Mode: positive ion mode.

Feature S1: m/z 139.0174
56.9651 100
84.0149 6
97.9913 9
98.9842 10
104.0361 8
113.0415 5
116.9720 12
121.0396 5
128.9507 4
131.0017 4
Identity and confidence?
Reads as calcium adduct ion (CaC4H7N2O+). Confidence 0.92. Eluted at 6.1 min.

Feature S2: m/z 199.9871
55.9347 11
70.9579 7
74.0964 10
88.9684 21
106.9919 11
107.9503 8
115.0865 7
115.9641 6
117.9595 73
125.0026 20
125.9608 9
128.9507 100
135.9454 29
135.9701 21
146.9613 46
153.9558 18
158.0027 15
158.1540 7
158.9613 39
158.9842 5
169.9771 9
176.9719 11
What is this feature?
Reads as inorganic or metal-containing ion. Confidence 0.80. Eluted at 6.1 min.

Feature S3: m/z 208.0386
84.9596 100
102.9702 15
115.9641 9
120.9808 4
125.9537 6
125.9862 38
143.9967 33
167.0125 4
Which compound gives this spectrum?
Reads as calcium adduct ion (CaC7H10N3O2+). Confidence 0.80. Eluted at 6.1 min.

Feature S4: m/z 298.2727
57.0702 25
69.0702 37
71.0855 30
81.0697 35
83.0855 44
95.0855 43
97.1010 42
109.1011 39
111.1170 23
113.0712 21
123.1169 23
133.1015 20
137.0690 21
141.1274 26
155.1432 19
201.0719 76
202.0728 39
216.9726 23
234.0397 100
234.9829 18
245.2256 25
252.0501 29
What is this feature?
Likely formula C18H32O2 ([M+NH4]+, ion C18H36NO2+). Confidence 0.75. Eluted at 6.1 min.

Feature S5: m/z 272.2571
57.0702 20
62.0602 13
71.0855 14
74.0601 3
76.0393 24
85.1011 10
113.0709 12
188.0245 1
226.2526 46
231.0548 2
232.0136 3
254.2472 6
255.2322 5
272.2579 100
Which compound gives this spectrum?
Assigned ions: 226.2526 C15H32N+, 76.0393 C2H6NO2+, 57.0702 C4H9+. Tentatively 2-(tetradecylamino)acetic acid, CCCCCCCCCCCCCCNCC(=O)O or a related isomer (C16H33NO2, [M+H]+). Likely class: Carboxylic acids and derivatives. Confidence 0.50. Eluted at 6.1 min.
Possible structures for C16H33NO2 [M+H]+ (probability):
- 0.50 2-(tetradecylamino)acetic acid, CCCCCCCCCCCCCCNCC(=O)O
- 0.50 something else

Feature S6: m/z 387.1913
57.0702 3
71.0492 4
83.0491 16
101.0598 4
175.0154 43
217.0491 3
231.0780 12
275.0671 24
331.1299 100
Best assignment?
Peaks explained: 331.1299 C17H19N2O5+, 275.0671 C13H11N2O5+, 83.0491 C5H7O+. Tentative composition C21H27N2O5+. Confidence 0.75. Eluted at 6.2 min.

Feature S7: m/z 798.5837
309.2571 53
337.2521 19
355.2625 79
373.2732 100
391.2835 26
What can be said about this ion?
[2M+NH4]+ of C24H38O4; probably 12-Ketolithocholic acid, CC(CCC(=O)O)C1CCC2C3CCC4CC(O)CCC4(C)C3CC(=O)C12C or a near isomer. Likely class: Steroids and steroid derivatives. Another ion of the same compound would help confirm this. Confidence 0.77. Eluted at 6.2 min.

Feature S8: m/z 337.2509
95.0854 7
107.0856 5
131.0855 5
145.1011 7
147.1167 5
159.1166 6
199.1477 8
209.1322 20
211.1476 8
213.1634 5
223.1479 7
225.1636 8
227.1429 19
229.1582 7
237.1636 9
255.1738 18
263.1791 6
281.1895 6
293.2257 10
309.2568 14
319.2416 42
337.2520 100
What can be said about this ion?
Tentative composition C24H33O+. This scan alone may not settle the call. Confidence 0.85. Eluted at 6.2 min.

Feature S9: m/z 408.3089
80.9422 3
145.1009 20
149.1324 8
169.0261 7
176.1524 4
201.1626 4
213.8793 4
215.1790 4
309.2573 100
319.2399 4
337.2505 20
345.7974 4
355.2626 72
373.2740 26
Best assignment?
Assigned ions: 355.2626 C24H35O2+, 309.2573 C23H33+. Tentatively 12-Ketolithocholic acid, CC(CCC(=O)O)C1CCC2C3CCC4CC(O)CCC4(C)C3CC(=O)C12C (C24H38O4, [M+NH4]+). Likely class: Steroids and steroid derivatives. Confidence 0.54. Eluted at 6.2 min.
Possible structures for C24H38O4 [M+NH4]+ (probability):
- 0.54 12-Ketolithocholic acid, CC(CCC(=O)O)C1CCC2C3CCC4CC(O)CCC4(C)C3CC(=O)C12C
- 0.07 7beta-Hydroxy-12-oxo-5beta-cholan-24-oic Acid, CC(CCC(=O)O)C1CCC2C3C(O)CC4CCCCC4(C)C3CC(=O)C12C
- 0.06 3a,7k-chenodeoxy-cholic-acid, CC(CCC(=O)O)C1CCC2C3C(=O)CC4CC(O)CCC4(C)C3CCC12C
- 0.33 something else

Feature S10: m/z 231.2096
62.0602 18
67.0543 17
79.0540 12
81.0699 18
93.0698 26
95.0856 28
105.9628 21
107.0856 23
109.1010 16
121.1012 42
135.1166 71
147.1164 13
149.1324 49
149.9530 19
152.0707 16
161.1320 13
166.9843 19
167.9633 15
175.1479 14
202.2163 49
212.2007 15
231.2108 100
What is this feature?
Tentative composition C17H27+. This scan alone may not settle the call. Confidence 0.76. Eluted at 6.3 min.

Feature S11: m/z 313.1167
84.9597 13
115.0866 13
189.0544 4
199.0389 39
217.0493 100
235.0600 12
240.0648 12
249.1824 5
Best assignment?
Ranked ion formulas (unconfirmed): C17H17N2O4+ (score 0.84, explains 67%). If right, neutral C17H16N2O4, [M+H]+. Under C17H17N2O4+: fragments: 217.0493 C12H9O4+, 199.0389 C12H7O3+. Eluted at 6.3 min.

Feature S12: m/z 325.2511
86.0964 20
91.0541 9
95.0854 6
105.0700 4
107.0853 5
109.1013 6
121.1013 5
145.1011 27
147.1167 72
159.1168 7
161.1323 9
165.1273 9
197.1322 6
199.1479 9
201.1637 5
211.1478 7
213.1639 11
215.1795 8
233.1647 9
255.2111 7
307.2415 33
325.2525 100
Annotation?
Losses from the precursor: H2O to 307.2415. By mass alone: 147.1167 C11H15+, 145.1011 C11H13+, 86.0964 C5H12N+. Commonly read as 86.0964 (leucine or isoleucine immonium), though other structures fit. Eluted at 6.3 min.

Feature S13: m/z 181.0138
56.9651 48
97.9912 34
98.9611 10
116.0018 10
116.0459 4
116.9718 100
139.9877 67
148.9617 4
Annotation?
Reads as inorganic or metal-containing ion. Confidence 0.80. Eluted at 6.3 min.

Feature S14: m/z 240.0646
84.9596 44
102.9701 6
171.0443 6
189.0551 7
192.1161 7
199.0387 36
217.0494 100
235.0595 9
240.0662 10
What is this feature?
Reads as calcium adduct ion (CaC8H14N3O3+). Confidence 0.84. Eluted at 6.3 min.

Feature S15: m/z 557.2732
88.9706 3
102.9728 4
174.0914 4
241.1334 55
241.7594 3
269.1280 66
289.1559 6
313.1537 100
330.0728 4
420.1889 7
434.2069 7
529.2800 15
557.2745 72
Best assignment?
Fragment formulas: 529.2800 C31H37N4O4+, 313.1537 C18H21N2O3+, 269.1280 C16H17N2O2+, 241.1334 C15H17N2O+. Likely formula C32H36N4O5 ([M+H]+, ion C32H37N4O5+). Likely class: Tetrapyrroles and derivatives. Confidence 0.85. Eluted at 6.3 min.

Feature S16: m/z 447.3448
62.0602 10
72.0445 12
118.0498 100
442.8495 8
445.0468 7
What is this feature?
Composition C28H47O4+; not identified further. This scan alone may not settle the call. Much of the strong signal is not assigned to this ion. Eluted at 6.4 min.

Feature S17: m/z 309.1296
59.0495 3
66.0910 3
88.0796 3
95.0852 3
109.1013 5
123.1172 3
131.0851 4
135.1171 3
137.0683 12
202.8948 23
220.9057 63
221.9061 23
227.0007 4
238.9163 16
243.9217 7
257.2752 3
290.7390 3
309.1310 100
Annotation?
By mass alone: 131.0851 C10H11+, 123.1172 C9H15+, 109.1013 C8H13+. Eluted at 6.4 min.

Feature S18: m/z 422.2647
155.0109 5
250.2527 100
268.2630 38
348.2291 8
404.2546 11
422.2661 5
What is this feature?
Peaks explained: 404.2546 C20H39NO5P+, 348.2291 C17H35NO4P+, 268.2630 C17H34NO+, 250.2527 C17H32N+. A weak lead: LPE O-15:2, C20H40NO6P, [M+H]+. Confidence 0.58. Eluted at 6.4 min.

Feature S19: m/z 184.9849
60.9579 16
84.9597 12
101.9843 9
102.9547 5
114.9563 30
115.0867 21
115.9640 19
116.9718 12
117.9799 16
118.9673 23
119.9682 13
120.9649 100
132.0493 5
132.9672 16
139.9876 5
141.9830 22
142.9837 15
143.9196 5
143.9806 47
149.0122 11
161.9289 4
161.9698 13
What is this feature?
Reads as inorganic or metal-containing ion. Confidence 0.80. Eluted at 6.4 min.

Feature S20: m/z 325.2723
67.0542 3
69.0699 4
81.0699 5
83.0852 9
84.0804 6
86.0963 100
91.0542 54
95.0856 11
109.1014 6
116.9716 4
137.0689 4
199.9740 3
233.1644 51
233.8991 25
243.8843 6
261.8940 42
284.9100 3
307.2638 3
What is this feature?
By mass alone: 95.0856 C7H11+, 91.0542 C7H7+, 86.0963 C5H12N+. Commonly read as 91.0542 (benzyl or tropylium), 86.0963 (leucine or isoleucine immonium), though other structures fit. Eluted at 6.4 min.

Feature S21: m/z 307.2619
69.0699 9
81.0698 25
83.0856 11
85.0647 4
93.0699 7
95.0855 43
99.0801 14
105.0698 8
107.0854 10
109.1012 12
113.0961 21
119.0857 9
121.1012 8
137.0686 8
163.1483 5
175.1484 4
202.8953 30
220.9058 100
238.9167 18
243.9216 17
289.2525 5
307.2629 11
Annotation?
Fragment formulas: 113.0961 C7H13O+, 95.0855 C7H11+, 81.0698 C6H9+. Composition C20H35O2+; not identified further. Much of the strong signal is not assigned to this ion. Eluted at 6.4 min.

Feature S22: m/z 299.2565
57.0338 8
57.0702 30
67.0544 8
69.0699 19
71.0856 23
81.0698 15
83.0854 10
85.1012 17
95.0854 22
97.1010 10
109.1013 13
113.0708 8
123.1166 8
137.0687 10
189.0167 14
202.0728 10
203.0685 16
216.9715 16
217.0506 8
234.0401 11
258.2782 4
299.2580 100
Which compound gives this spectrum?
Fragment formulas: 95.0854 C7H11+, 85.1012 C6H13+, 81.0698 C6H9+, 71.0856 C5H11+, 69.0699 C5H9+, 57.0702 C4H9+. Likely the lipid MG 15:0 (C18H36O4, [M+H-H2O]+). Confidence 0.77. Eluted at 6.4 min.

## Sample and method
Species: Pan troglodytes
Acquired on: Q Exactive
Extract: 50% methanol
Method: LC-MS/MS, Q Exactive, DDA
Material: feces
Project: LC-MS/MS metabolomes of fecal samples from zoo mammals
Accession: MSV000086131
